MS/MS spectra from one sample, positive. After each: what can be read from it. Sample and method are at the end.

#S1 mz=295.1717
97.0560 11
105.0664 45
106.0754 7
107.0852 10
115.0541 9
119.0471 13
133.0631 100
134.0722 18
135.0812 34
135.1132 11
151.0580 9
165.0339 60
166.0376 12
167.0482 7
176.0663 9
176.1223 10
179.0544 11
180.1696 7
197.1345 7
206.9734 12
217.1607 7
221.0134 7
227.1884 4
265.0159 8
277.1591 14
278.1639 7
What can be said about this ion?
By mass alone: 135.0812 C9H11O+, 115.0541 C9H7+, 107.0852 C8H11+. Formula: undetermined. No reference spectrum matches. Retention 6.8 min.

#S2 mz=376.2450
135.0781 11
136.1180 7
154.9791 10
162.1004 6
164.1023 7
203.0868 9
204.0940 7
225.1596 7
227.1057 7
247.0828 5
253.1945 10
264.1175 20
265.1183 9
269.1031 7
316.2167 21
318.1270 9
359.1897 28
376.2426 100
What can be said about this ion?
Ion formula probably C20H35NNaO4+. A better scan would help confirm this. Retention 6.9 min.

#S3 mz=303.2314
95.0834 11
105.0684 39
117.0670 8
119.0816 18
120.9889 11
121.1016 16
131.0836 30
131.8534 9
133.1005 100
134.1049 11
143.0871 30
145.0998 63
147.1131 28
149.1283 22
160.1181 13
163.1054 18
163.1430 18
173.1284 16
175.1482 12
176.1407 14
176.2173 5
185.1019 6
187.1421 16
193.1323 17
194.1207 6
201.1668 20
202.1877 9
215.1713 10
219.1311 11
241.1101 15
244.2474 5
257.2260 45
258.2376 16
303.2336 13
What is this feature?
Composition C20H31O2+; not identified further. Some main peaks are unassigned, so the spectrum may be mixed. Retention 7.0 min.

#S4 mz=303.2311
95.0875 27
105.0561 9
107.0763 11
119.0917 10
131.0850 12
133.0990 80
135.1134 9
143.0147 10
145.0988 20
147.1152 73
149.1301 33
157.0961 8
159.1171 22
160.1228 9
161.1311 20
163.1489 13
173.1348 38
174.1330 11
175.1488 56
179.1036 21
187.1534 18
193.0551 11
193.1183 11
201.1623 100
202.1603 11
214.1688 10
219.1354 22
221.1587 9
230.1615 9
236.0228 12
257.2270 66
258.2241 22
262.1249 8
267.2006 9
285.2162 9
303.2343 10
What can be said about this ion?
Composition C20H31O2+; not identified further. Some main peaks are unassigned, so the spectrum may be mixed. Retention 7.1 min.

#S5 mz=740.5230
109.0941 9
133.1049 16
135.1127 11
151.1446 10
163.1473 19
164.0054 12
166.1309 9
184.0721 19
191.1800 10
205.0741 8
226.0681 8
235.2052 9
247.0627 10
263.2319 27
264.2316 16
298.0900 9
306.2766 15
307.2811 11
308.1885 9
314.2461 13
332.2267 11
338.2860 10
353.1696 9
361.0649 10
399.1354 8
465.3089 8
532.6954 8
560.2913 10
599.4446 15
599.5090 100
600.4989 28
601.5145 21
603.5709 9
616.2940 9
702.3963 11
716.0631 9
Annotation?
Composition C41H75NO8P+; not identified further. Retention 7.2 min.

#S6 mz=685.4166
101.0593 16 C5H9O2+
111.0425 39
129.0531 59 C6H9O3+
141.0893 12
147.0624 14
147.1159 6 C11H15+
148.0732 3
175.1091 8
183.1571 3
193.1219 8 C12H17O2+
211.1319 100 C12H19O3+
212.1380 6
221.0759 7
229.1419 49 C12H21O4+
230.1491 7
247.1622 4
293.1677 4
293.2045 4
311.2164 7
311.2975 4
321.1655 4
329.2338 16 C18H33O5+
339.1768 14 C25H23O+
357.1876 10
385.0536 3
403.2547 3
421.2611 8 C24H37O6+
439.2664 20 C24H39O7+
457.2808 23 C24H41O8+
458.2757 4
567.3177 8 C30H47O10+
585.3259 3
Which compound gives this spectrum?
Ion formula probably C36H61O12+. (p = 0.77). Retention 7.3 min.
Candidates for C36H60O12 [M+H]+, with the chance of each: O=C1CCCCC(=O)OCCCCCCOC(=O)CCCCC(=O)OCCCCCCOC(=O)CCCCC(=O)OCCCCCCO1 (in silico): 0.13 | none of these: 0.87

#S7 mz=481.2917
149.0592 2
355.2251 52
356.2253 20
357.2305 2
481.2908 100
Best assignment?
Likely formula C28H42O5 ([M+Na]+, ion C28H42NaO5+). A better scan would help confirm this. (p = 0.74). Retention 7.4 min.
Candidates for C28H42O5 [M+Na]+, with the chance of each: Chaxine B, CC(C)C(C)C=CC(C)C1CCC2C(=CC(=O)OC3(C)CCC(O)CC3=O)C(=O)CCC21C: 0.29 | none of these: 0.71

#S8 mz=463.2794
106.0385 2
137.1325 3 C10H17+
159.1129 2
167.9876 5
179.9094 3
187.0683 2
208.0340 3
299.0656 2
307.2304 3
315.2121 2
336.1658 2
346.2444 3
355.2227 58 C21H32NaO3+
356.2220 10
357.2243 6
360.9320 2
373.2262 3
406.2572 2
418.2431 2
422.2961 2
425.3350 3
443.2192 2
447.2900 2
448.2414 3
457.6672 2
460.3163 2
463.2813 100 C28H40NaO4+ (precursor)
What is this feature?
Ion formula probably C28H40NaO4+. A better scan would help confirm this. (p = 0.73). Retention 7.6 min.
Candidates for C28H40O4 [M+Na]+, with the chance of each: Jiangxienone, CC(C)C(C)C=CC(C)C1CCC2C(=CC(=O)OC3(C)CCC=CC3=O)C(=O)CCC21C: 0.26 | none of these: 0.74

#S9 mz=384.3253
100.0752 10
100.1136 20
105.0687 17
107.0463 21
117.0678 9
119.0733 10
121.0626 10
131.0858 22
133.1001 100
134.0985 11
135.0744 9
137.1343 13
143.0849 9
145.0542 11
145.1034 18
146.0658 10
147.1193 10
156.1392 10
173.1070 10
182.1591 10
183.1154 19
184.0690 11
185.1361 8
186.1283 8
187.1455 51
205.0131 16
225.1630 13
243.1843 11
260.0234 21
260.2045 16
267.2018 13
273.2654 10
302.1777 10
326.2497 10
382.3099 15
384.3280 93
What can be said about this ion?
Ion formula probably C26H42NO+. Retention 7.6 min.

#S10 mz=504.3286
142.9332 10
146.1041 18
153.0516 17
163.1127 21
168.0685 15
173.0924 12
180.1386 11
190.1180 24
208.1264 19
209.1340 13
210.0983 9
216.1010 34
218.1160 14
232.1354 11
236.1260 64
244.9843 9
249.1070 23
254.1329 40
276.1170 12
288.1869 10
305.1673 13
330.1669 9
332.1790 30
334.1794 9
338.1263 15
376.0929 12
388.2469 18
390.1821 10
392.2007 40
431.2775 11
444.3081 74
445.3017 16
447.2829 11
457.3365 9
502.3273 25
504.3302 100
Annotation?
Composition C27H47NNaO6+; not identified further. A better scan would help confirm this. Retention 7.6 min.

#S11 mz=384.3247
110.1029 9
117.0705 30 C9H9+
121.0646 15 C8H9O+
122.0719 7
123.1140 11
133.1004 100 C10H13+
135.0809 16 C9H11O+
135.1006 4
136.0008 7
136.0208 8
141.1487 9
156.1342 8
166.9861 18
167.9910 15
169.0994 10
173.1310 8 C13H17+
178.0113 5
180.8121 7
183.1177 12 C14H15+
185.1517 4
187.1475 16 C14H19+
191.8363 4
215.1835 15
225.1628 8 C17H21+
233.2083 7
237.1158 8
243.1955 6
260.0204 21
260.2091 11
285.2317 5
307.1953 7
341.1842 8
342.2939 14
343.2915 5
361.0079 5
384.3250 46 C26H42NO+ (precursor)
What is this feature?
Ion formula probably C26H42NO+. A better scan would help confirm this. (p = 0.85). Retention 7.6 min.
Candidates for C26H41NO [M+H]+, with the chance of each: CC1=C(C2CCCCN2)C2(C)CCC3C(C(C)C=C4CC(O)CCC43C)C2C1: 0.10 | CC(=O)C1=CCC2(C)C3CCC4C(C)(C)C(N(C)C)CCC45CC35CCC12C: 0.09 | CC(=O)C1CCC2(C)C3CCC4C(=CC3=CCC12C)CCC(N(C)C)C4(C)C: 0.04 | none of these: 0.77

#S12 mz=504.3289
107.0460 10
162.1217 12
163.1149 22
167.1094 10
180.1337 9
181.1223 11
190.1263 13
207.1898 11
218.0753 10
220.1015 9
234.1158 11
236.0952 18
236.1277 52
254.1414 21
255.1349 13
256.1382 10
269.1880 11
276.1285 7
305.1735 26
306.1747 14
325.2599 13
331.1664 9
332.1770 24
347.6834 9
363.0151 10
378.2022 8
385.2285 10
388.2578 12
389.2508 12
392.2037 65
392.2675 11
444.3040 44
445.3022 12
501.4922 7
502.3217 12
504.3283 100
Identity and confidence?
Composition C27H47NNaO6+; not identified further. A better scan would help confirm this. Retention 7.7 min.

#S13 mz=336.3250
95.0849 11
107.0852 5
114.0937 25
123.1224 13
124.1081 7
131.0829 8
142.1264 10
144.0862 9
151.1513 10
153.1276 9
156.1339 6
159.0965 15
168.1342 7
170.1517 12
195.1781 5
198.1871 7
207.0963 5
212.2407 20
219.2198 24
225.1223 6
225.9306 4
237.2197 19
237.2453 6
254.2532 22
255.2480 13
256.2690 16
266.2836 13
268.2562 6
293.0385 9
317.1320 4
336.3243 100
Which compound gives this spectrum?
Ion formula probably C22H42NO+. A better scan would help confirm this. Some main peaks are unassigned, so the spectrum may be mixed. Retention 7.9 min.

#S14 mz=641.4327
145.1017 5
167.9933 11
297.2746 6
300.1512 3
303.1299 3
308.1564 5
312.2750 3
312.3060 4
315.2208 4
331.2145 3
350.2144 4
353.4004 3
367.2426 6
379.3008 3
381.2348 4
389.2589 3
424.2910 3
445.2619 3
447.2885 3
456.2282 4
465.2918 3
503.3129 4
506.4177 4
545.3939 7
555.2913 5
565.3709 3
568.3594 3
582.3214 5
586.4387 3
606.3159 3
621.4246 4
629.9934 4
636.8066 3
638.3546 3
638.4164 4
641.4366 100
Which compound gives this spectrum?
Losses from the precursor: HF to 621.4246. By mass alone: 145.1017 C11H13+. Formula: undetermined. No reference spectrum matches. Retention 7.9 min.

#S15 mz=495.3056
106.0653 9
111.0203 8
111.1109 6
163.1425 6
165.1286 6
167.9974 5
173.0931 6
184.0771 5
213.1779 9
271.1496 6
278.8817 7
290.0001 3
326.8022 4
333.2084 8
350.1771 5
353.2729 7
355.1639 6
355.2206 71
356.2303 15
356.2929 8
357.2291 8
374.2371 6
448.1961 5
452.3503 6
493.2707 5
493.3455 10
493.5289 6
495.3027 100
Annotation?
By mass alone: 165.1286 C11H17O+, 106.0653 C7H8N+. Formula: undetermined. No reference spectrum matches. Retention 8.0 min.

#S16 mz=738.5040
95.0814 26
97.0964 14
117.0758 13
119.0840 13
120.9651 20
123.1127 16
139.1002 16
164.0083 100
166.0197 13
177.1750 18
184.0718 22 C5H15NO4P+
237.1216 16
263.2313 21
280.1243 20
294.1422 15
339.1347 16 C17H24O5P+
351.1381 13
433.2343 18 C21H38O7P+
440.2191 15 C22H35NO6P+
495.3142 14
504.3396 20
575.5045 80 C37H67O4+
575.5858 13
582.4493 15
593.3671 12
597.4815 84
598.4902 67
599.5090 85
599.5692 14
600.4962 15
601.5112 70
615.5100 13
621.2840 13
695.4528 27
697.4812 13 C39H70O8P+ loss of C2H3N
735.4483 15
What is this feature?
Ion formula probably C41H73NO8P+. Likely class: Glycerophospholipids. (p = 0.58). Retention 8.0 min.

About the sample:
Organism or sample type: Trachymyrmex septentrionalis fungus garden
Mass spectrometer: maXis
Method: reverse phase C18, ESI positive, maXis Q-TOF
Material: fungus garden
Latitude and longitude as deposited: 33.08 N, 81.77 W
Extract: dichloromethane-methanol 2:1
Dataset: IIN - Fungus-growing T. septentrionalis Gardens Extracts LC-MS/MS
